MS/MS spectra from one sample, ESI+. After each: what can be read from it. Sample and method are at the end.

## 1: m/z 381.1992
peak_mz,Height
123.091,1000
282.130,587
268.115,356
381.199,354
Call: Composition C17H30N2NaO6+; not identified further. This scan alone may not settle the call. Observed at 90 s. Energy setting: 50.

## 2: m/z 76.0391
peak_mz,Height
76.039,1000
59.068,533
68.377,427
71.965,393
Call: Ion formula probably C2H6NO2+. This scan alone may not settle the call. Observed at 90 s. Energy setting: 50.

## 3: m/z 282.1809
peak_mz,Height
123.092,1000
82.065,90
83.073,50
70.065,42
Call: Fragment formulas: 123.092 C7H11N2+, 82.065 C5H8N+, 70.065 C4H8N+. C14H24N3O3+; most likely C14H23N3O3 as [M+H]+. No structure assigned. Class: Carboxylic acids and derivatives. Observed at 91 s. Energy setting: 50.

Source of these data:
Source: Escherichia coli
Instrument: Thermo Orbitrap Exploris 240
Dose: 4x MIC
Time: 0 h
Material: culture supernatant
Strain: clinical isolate
Study: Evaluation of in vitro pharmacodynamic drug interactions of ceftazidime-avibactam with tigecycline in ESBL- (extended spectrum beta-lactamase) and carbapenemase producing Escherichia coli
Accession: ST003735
